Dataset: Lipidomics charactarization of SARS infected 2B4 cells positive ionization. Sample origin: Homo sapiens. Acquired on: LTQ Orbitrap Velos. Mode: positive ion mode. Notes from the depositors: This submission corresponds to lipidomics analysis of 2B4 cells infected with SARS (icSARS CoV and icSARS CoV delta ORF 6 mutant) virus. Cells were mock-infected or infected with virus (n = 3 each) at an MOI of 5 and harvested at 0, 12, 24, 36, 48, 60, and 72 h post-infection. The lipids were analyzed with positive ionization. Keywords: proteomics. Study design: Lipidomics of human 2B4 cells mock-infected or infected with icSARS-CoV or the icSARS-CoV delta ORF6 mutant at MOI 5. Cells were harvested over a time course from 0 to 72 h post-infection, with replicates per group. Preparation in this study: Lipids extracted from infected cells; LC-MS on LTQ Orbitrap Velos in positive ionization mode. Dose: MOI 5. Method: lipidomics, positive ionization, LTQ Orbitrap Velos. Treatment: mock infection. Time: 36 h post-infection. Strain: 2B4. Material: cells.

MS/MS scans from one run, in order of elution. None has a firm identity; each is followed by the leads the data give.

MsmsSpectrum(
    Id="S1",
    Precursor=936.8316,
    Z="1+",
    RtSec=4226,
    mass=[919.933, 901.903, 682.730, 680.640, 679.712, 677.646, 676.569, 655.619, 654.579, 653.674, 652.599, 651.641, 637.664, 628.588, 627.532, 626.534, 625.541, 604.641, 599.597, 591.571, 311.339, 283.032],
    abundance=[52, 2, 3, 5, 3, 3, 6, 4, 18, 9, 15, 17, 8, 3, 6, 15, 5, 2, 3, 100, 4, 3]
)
Best ion formula, uncertain: C61H110NO5+. A better scan would help confirm this.
Fragment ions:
- 655.619 C41H83O5+
- 654.579 C43H76NO3+
- 653.674 C43H89O3+
- 652.599 C44H78NO2+
- 651.641 C46H83O+
- 637.664 C46H85+
- 627.532 C41H71O4+

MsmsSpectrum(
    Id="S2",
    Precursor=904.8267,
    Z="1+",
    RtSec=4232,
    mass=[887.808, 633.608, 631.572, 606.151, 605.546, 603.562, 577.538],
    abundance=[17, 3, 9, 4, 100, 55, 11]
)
Ion C57H110NO6+, likely [M+NH4]+ of C57H106O6; structure open. Class: Glycerolipids. A better scan would help confirm this.
Fragment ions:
- 887.808 C57H107O6+ (NH3 lost)
- 605.546 C39H73O4+

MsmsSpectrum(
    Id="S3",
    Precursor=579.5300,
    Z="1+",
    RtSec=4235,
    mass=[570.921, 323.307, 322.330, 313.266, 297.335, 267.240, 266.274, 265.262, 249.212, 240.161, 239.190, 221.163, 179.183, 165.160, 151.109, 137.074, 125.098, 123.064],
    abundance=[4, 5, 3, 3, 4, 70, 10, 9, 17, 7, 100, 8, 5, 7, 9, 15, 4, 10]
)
The ion is C37H71O4+. A better scan would help confirm this.

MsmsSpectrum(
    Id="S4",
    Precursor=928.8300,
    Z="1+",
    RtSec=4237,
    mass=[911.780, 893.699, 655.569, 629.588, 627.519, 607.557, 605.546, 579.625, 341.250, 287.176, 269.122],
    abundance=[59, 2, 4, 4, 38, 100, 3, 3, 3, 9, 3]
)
The ion is C59H110NO6+. A better scan would help confirm this.

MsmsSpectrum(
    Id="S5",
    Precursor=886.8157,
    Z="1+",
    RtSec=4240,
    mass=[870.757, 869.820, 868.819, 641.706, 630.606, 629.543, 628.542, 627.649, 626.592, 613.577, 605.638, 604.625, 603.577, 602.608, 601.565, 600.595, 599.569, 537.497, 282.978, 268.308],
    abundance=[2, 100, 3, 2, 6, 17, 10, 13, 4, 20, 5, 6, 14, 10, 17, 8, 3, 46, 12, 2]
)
Best ion formula, uncertain: C57H108NO5+.
Fragment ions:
- 869.820 C57H107NO4+•
- 629.543 C41H73O4+
Structure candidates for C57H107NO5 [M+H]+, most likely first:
- CCCCCCCCC=CCCCCCCCCCCCC(=O)OCCCCCCCCCC=CCCCCCCCC(=O)NC(CO)C(O)C=CCCCCCCCCCCC (0.08)
- CCCCCCCCC=CCCCCCCCCCCCC(=O)OCCCCCCC=CCCCCCCCCCC(=O)NC(CO)C(O)C=CCCCCCCCCCCCC (0.07)
- CCCCCCCCCCC=CC(O)C(CO)NC(=O)CCCCCCCCCC=CCC=CCCCCCCCCCCCOC(=O)CCCCCCCCCCCCCCC (0.04)
- CCCCCCCCCC=CCCCCCCCC(=O)OCCCCCCCCCC=CCCCCCCCC(=O)NC(CO)C(O)C=CCCCCCCCCCCCCCC (0.04)
- CCCCCCC=CCCCCCCCC(=O)OCCCCCCCCCCCCCC=CCCCCCCCCCC(=O)NC(CO)C(O)C=CCCCCCCCCCCC (0.04)
- none of these (0.73)

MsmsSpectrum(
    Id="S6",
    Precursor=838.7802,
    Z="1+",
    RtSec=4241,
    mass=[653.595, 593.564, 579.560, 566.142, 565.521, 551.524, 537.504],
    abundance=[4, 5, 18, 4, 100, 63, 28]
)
The ion is C52H104NO6+.

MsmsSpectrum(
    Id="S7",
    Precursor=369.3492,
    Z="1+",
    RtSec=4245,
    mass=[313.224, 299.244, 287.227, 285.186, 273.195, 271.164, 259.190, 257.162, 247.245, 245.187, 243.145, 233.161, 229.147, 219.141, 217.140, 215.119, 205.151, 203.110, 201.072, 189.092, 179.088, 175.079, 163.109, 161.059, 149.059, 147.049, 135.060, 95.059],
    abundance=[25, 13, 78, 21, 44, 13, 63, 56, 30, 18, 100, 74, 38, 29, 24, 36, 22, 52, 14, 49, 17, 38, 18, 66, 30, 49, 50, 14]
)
The ion is C27H45+. A better scan would help confirm this. Much of the strong signal is not assigned to this ion.

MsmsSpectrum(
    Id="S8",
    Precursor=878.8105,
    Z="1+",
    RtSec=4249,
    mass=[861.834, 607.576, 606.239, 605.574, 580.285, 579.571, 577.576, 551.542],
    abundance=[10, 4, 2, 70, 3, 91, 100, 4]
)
The ion is C55H108NO6+. Class: Glycerolipids. A better scan would help confirm this.
Fragment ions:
- 579.571 C38H75O3+

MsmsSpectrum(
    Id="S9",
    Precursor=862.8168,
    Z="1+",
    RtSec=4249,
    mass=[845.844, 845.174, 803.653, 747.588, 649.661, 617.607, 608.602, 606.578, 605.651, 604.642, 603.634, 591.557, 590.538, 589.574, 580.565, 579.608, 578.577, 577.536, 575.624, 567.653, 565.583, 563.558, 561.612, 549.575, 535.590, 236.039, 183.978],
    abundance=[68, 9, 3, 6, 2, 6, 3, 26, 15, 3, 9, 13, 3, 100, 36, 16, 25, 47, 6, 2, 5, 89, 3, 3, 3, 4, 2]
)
Best ion formula, uncertain: C55H108NO5+.
Fragment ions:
- 606.578 C39H76NO3+
- 580.565 C37H74NO3+
- 579.608 C39H79O2+

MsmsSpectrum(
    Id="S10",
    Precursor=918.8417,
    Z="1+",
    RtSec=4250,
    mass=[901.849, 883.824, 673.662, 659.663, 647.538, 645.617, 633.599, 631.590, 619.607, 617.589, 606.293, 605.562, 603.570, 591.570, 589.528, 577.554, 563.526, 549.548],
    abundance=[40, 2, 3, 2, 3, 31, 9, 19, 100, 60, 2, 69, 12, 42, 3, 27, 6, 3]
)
The ion is C58H112NO6+.

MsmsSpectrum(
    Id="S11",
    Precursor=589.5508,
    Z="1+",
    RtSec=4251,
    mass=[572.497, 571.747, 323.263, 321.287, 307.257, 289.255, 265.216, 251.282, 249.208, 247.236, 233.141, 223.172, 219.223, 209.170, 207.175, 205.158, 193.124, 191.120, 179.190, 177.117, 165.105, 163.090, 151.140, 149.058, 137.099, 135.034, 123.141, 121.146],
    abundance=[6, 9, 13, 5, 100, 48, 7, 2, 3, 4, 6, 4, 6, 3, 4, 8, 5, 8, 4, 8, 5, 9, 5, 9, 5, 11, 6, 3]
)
Best ion formula, uncertain: C39H73O3+. A better scan would help confirm this. Much of the strong signal is not assigned to this ion.

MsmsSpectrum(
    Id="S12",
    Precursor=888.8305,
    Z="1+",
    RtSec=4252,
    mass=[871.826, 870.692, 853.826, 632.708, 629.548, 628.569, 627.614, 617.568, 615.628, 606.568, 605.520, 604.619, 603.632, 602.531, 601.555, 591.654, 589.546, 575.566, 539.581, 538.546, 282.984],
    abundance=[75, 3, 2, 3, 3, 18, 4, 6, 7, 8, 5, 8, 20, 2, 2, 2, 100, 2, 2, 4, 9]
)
Best ion formula, uncertain: C57H110NO5+. A better scan would help confirm this.

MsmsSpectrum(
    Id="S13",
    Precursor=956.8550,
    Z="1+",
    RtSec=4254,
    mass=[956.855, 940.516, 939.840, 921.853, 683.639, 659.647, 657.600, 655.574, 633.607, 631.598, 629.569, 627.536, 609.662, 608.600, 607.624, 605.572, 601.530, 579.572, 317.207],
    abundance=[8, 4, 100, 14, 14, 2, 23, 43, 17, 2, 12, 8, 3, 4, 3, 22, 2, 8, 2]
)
Best ion formula, uncertain: C61H114NO6+.

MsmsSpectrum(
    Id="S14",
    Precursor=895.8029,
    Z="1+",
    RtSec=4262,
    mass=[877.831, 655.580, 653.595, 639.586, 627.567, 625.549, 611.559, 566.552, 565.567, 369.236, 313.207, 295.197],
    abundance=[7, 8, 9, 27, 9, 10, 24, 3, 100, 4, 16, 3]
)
Ion C59H107O5+, likely [M+H]+ of C59H106O5; structure open. Class: Glycerolipids. A better scan would help confirm this.
Fragment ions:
- 639.586 C40H79O5+
- 627.567 C42H75O3+
- 625.549 C42H73O3+
- 611.559 C38H75O5+
- 565.567 C41H73+

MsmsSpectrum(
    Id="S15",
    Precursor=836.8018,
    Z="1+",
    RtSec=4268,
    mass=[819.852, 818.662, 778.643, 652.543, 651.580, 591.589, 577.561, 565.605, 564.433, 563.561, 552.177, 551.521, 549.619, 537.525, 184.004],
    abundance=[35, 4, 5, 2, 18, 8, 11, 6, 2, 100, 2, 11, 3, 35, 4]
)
Best ion formula, uncertain: C53H106NO5+. A better scan would help confirm this.
Fragment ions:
- 537.525 C35H69O3+

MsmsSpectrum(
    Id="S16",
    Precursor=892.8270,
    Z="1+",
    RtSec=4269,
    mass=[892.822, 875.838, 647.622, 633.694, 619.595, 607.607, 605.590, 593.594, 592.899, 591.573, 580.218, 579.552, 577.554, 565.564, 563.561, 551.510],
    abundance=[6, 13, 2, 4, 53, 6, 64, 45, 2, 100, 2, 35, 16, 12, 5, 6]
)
The ion is C56H110NO6+. A better scan would help confirm this.

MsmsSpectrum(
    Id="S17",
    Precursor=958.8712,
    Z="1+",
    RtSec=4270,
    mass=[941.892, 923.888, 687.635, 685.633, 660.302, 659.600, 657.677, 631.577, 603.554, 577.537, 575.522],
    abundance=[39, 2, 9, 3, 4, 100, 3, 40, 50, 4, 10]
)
Best ion formula, uncertain: C61H116NO6+.
Fragment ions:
- 603.554 C36H75O6+
- 575.522 C34H71O6+

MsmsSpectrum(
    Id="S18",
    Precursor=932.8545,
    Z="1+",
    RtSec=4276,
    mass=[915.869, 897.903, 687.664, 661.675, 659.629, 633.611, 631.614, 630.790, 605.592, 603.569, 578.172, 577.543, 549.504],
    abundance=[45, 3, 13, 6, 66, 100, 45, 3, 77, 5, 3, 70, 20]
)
Best ion formula, uncertain: C59H114NO6+.
Fragment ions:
- 687.664 C46H87O3+
- 659.629 C44H83O3+
- 633.611 C42H81O3+
- 603.569 C40H75O3+

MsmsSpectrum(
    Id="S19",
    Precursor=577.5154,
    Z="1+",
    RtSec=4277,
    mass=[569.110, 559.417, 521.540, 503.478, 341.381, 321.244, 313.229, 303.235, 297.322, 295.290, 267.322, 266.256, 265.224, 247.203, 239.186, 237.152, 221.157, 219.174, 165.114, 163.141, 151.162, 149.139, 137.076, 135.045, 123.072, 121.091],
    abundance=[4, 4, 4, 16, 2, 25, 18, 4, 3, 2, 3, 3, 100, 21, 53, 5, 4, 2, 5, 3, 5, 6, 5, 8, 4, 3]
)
Best ion formula, uncertain: C37H69O4+. A better scan would help confirm this.
